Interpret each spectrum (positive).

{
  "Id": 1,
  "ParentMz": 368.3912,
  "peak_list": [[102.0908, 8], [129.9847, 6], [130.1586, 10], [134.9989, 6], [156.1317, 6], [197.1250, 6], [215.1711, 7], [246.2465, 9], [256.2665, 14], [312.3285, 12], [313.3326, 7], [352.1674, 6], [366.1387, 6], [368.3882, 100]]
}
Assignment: Best ion formula, uncertain: C24H50NO+. A better scan would help confirm this. Elutes at 14.2 min.

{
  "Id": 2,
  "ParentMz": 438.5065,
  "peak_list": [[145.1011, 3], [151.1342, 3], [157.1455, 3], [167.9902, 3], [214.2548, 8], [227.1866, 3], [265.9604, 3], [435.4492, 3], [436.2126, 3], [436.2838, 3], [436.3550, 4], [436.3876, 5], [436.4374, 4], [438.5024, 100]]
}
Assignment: Best ion formula, uncertain: C30H64N+. A better scan would help confirm this. Elutes at 14.3 min.

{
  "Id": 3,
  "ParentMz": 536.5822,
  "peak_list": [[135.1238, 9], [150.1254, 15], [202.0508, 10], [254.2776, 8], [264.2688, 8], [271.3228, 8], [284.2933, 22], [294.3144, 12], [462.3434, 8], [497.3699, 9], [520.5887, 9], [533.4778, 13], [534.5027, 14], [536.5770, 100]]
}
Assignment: Best ion formula, uncertain: C36H74NO+. A better scan would help confirm this. Elutes at 14.2 min.

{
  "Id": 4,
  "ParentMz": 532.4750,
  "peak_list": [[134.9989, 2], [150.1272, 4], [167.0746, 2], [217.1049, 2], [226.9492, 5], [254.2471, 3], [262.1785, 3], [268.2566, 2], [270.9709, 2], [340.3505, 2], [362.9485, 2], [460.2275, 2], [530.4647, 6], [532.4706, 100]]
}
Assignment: Best ion formula, uncertain: C32H63NNaO3+. This ion alone may not settle the call. Elutes at 14.5 min.

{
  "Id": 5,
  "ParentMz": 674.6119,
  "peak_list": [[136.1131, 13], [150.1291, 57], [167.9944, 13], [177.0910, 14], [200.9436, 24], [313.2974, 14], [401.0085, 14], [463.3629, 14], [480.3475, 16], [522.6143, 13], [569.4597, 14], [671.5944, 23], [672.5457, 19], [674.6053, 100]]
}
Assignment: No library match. No confident formula. Small ions: 150.1291 C10H16N+, 136.1131 C9H14N+. Elutes at 14.0 min.

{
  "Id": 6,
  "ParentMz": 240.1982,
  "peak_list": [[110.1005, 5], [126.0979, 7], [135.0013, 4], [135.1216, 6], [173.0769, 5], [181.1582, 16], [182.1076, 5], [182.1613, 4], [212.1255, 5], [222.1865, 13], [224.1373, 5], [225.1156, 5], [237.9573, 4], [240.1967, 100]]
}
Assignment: Best ion formula, uncertain: C14H26NO2+. A better scan would help confirm this. Elutes at 14.3 min.

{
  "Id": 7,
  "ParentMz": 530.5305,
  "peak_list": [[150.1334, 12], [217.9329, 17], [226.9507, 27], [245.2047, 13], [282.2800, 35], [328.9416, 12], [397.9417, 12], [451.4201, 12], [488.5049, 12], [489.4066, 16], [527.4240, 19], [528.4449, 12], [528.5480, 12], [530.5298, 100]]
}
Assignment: Best ion formula, uncertain: C34H69NNaO+. This ion alone may not settle the call. Elutes at 13.8 min.

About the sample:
Organism: Lactobacillus fermentum
Instrument: maXis
Material: biofilm extract
Study: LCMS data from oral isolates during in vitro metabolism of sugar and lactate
